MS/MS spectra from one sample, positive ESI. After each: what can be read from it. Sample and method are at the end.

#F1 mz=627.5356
1) 341.3057 : 1.000 = C21H41O3+
2) 627.5358 : 0.463 = precursor
3) 95.0857 : 0.406 = C7H11+
4) 119.0857 : 0.269 = C9H11+
5) 203.1798 : 0.260 = C15H23+
6) 109.1014 : 0.232 = C8H13+
7) 91.0544 : 0.223 = C7H7+
8) 133.1015 : 0.202 = C10H13+
9) 105.0700 : 0.189 = C8H9+
10) 93.0700 : 0.158 = C7H9+
What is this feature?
Tentative composition C41H71O4+. Eluted at 17.3 min.

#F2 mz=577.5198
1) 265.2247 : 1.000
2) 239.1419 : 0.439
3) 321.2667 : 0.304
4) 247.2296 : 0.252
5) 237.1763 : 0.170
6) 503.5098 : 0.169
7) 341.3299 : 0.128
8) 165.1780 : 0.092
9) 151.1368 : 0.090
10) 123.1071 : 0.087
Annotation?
Tentative composition C37H69O4+. This scan alone may not settle the call. Some main peaks are unassigned, so the spectrum may be mixed. Eluted at 17.4 min.

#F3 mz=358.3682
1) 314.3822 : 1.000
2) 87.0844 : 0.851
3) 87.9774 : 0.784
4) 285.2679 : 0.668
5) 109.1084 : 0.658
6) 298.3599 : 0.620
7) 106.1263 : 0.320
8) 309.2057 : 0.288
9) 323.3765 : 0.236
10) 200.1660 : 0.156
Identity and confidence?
Tentative composition C22H48NO2+. Eluted at 17.4 min.

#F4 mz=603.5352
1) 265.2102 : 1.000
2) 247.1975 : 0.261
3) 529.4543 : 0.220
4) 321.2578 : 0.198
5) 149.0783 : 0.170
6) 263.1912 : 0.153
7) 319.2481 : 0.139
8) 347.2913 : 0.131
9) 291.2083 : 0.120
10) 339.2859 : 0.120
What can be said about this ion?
Tentative composition C39H71O4+. Some main peaks are unassigned, so the spectrum may be mixed. Eluted at 17.5 min.

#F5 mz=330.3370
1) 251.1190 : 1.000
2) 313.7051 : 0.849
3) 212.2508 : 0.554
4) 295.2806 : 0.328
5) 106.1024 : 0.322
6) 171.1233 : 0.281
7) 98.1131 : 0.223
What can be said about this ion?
Tentative composition C20H44NO2+. Some main peaks are unassigned, so the spectrum may be mixed. Eluted at 17.5 min.

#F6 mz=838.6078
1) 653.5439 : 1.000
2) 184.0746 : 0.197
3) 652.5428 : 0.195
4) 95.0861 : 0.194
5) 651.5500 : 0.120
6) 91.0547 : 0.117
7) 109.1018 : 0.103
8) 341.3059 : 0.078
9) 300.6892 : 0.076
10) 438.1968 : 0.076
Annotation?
By mass alone: 109.1018 C8H13+, 95.0861 C7H11+, 91.0547 C7H7+. Eluted at 17.5 min.

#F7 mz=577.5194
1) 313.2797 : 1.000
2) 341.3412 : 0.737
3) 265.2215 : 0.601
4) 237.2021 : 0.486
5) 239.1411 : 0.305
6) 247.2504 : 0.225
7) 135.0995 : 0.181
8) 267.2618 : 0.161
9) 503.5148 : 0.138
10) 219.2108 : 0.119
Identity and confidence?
Tentative composition C37H69O4+. Some main peaks are unassigned, so the spectrum may be mixed. Eluted at 17.5 min.

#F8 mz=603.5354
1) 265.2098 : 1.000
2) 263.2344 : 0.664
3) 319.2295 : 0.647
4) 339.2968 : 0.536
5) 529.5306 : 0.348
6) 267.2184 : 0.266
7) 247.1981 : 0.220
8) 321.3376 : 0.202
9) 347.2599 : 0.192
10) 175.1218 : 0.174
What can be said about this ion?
Tentative composition C39H71O4+. Some main peaks are unassigned, so the spectrum may be mixed. Eluted at 17.6 min.

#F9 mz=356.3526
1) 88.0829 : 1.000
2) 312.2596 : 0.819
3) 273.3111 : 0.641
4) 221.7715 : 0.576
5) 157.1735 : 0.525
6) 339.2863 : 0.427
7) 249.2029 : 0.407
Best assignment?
Composition C22H46NO2+; not identified further. Some main peaks are unassigned, so the spectrum may be mixed. Eluted at 17.6 min.

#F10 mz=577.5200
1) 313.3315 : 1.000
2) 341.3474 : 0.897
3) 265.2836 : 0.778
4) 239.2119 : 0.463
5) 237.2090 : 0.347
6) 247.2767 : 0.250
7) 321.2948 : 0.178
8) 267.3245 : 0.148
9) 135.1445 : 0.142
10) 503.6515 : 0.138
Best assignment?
Composition C37H69O4+; not identified further. This scan alone may not settle the call. Some main peaks are unassigned, so the spectrum may be mixed. Eluted at 17.7 min.

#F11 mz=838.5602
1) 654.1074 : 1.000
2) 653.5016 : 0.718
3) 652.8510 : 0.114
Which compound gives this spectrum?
Tentative composition C46H81NO10P+. Some main peaks are unassigned, so the spectrum may be mixed. Eluted at 17.7 min.

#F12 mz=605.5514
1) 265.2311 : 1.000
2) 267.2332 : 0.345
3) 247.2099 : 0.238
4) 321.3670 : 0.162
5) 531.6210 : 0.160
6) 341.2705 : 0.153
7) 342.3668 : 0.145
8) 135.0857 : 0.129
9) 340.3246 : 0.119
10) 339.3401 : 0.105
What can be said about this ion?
Tentative composition C39H73O4+. Some main peaks are unassigned, so the spectrum may be mixed. Eluted at 17.7 min.

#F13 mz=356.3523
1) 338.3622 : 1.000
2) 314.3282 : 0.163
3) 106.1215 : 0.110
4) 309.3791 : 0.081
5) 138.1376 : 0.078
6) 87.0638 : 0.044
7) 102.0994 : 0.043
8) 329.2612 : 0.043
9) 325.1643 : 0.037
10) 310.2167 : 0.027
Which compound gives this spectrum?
Tentative composition C22H46NO2+. Some main peaks are unassigned, so the spectrum may be mixed. Eluted at 17.7 min.

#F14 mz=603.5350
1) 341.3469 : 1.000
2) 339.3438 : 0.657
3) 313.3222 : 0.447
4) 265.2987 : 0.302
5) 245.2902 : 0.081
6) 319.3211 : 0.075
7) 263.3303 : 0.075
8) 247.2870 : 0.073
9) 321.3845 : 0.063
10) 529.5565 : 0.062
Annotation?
Composition C39H71O4+; not identified further. This scan alone may not settle the call. Some main peaks are unassigned, so the spectrum may be mixed. Eluted at 17.8 min.

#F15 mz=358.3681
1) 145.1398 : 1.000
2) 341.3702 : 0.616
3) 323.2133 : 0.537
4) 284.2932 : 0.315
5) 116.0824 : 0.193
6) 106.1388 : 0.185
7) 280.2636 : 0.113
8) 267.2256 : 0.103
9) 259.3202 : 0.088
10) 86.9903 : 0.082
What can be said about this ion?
Tentative composition C22H48NO2+. Eluted at 17.8 min.

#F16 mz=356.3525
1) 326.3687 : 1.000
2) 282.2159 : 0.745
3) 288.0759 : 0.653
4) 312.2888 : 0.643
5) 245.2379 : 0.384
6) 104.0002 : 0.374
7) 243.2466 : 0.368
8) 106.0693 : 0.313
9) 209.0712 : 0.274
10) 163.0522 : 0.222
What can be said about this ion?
Composition C22H46NO2+; not identified further. Some main peaks are unassigned, so the spectrum may be mixed. Eluted at 17.9 min.

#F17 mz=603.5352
1) 603.5353 : 1.000 = precursor
2) 95.0856 : 0.593 = C7H11+
3) 341.3053 : 0.411 = C21H41O3+
4) 109.1012 : 0.378 = C8H13+
5) 97.1012 : 0.262 = C7H13+
6) 121.1013 : 0.195 = C9H13+
7) 123.1170 : 0.194 = C9H15+
8) 135.1170 : 0.160 = C10H15+
9) 265.2529 : 0.138 = C18H33O+
10) 111.1169 : 0.123 = C8H15+
Identity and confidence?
C39H71O4+; most likely C39H72O5 as [M+H-H2O]+. No structure assigned. Likely class: Glycerolipids. Confidence 0.90. Eluted at 17.9 min.

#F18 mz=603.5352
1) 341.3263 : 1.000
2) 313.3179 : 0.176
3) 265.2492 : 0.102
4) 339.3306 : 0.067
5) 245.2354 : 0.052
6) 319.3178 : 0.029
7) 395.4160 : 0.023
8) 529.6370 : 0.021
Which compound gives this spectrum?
Tentative composition C39H71O4+. Some main peaks are unassigned, so the spectrum may be mixed. Eluted at 17.9 min.

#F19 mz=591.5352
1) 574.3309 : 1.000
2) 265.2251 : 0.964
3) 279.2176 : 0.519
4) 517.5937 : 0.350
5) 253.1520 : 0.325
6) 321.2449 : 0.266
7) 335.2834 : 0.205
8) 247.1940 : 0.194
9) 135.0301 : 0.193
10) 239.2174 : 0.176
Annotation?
Tentative composition C38H71O4+. This scan alone may not settle the call. Some main peaks are unassigned, so the spectrum may be mixed. Eluted at 17.9 min.

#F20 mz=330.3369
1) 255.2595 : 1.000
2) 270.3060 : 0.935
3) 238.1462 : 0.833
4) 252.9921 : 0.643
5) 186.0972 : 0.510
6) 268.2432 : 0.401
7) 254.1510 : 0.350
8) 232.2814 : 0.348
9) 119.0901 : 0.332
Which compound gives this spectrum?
Tentative composition C20H44NO2+. Some main peaks are unassigned, so the spectrum may be mixed. Eluted at 17.9 min.

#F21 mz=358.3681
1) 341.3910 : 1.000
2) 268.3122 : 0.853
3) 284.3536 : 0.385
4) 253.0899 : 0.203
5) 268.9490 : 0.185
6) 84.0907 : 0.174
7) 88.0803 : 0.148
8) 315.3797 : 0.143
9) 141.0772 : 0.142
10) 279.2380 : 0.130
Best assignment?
Tentative composition C22H48NO2+. Eluted at 18.0 min.

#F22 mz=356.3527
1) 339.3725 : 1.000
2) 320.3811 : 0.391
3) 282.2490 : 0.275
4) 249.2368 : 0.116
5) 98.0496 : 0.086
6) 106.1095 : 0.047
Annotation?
Composition C22H46NO2+; not identified further. Some main peaks are unassigned, so the spectrum may be mixed. Eluted at 18.0 min.

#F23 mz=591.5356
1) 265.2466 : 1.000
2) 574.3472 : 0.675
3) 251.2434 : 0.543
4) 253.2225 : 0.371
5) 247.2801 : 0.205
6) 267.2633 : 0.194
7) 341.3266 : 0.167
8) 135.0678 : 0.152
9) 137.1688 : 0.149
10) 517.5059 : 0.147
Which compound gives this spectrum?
Tentative composition C38H71O4+. Some main peaks are unassigned, so the spectrum may be mixed. Eluted at 18.1 min.

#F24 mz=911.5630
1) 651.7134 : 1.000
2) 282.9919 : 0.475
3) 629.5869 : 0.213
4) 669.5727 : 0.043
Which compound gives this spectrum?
Tentative composition C47H85NaO13P+. Some main peaks are unassigned, so the spectrum may be mixed. Eluted at 18.1 min.

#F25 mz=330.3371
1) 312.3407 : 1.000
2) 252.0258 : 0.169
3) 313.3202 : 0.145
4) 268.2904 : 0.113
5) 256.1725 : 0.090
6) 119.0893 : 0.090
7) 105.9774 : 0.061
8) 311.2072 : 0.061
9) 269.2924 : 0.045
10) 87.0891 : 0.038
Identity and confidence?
Tentative composition C20H44NO2+. Some main peaks are unassigned, so the spectrum may be mixed. Eluted at 18.1 min.

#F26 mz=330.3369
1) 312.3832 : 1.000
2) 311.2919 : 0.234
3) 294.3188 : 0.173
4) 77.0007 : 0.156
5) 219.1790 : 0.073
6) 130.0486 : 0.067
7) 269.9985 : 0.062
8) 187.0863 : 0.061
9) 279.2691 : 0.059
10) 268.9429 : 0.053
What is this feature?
Tentative composition C20H44NO2+. Some main peaks are unassigned, so the spectrum may be mixed. Eluted at 18.2 min.

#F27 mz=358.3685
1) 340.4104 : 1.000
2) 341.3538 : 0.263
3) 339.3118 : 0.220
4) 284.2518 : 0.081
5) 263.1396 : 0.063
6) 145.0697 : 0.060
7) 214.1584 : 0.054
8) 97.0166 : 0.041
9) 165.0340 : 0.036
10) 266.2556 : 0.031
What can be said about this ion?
Tentative composition C22H48NO2+. Some main peaks are unassigned, so the spectrum may be mixed. Eluted at 18.3 min.

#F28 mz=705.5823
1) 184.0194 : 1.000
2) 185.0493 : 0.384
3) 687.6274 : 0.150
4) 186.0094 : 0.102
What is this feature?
Tentative composition C47H77O4+. This scan alone may not settle the call. Some main peaks are unassigned, so the spectrum may be mixed. Eluted at 18.4 min.

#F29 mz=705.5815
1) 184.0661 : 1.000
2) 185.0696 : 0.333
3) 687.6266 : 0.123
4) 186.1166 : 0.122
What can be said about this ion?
Tentative composition C47H77O4+. This scan alone may not settle the call. Some main peaks are unassigned, so the spectrum may be mixed. Eluted at 18.5 min.

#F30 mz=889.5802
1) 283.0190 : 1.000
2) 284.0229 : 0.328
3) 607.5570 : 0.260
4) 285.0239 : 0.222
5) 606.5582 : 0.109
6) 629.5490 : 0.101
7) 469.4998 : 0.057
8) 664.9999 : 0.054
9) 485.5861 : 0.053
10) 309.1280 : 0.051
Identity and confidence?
Tentative composition C47H86O13P+. This scan alone may not settle the call. Eluted at 18.7 min.

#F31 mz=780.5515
1) 721.5510 : 1.000 = C41H79NaO6P+ (loss of CHNO2)
2) 722.1985 : 0.345
3) 597.5346 : 0.221 = C35H75NaO3P+
What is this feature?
C42H80NNaO8P+; most likely C42H80NO8P as [M+Na]+. No structure assigned. Likely class: Glycerophospholipids. This scan alone may not settle the call. Confidence 0.75. Eluted at 18.8 min.

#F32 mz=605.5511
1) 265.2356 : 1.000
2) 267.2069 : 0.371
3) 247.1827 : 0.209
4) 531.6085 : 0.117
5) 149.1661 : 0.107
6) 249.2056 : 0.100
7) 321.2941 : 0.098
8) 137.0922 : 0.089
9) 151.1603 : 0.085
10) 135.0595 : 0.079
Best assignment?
Composition C39H73O4+; not identified further. This scan alone may not settle the call. Some main peaks are unassigned, so the spectrum may be mixed. Eluted at 19.0 min.

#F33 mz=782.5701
1) 184.0526 : 1.000
2) 722.5827 : 0.277
3) 723.5576 : 0.180 = C42H78NO6P+•
4) 598.5800 : 0.057
5) 721.8270 : 0.048
6) 599.6182 : 0.034
What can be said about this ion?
Composition C44H81NO8P+; not identified further. Likely class: Glycerophospholipids. Confidence 0.91. Eluted at 19.0 min.

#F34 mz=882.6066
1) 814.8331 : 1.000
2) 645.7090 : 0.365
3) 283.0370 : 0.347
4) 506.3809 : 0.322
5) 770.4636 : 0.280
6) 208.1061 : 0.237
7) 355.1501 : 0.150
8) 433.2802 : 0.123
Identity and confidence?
Tentative composition C45H89NO13P+. Another ion of the same compound would help confirm this. Eluted at 19.0 min.

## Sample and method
Organism or sample type: Homo sapiens
MS platform: LTQ Orbitrap Velos
Study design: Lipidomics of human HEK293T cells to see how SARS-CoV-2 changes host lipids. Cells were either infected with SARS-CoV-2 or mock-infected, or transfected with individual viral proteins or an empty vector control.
Run details: time: 48 h; treatment: viral protein ORF3a plasmid; strain: HEK293T; material: cells
Title: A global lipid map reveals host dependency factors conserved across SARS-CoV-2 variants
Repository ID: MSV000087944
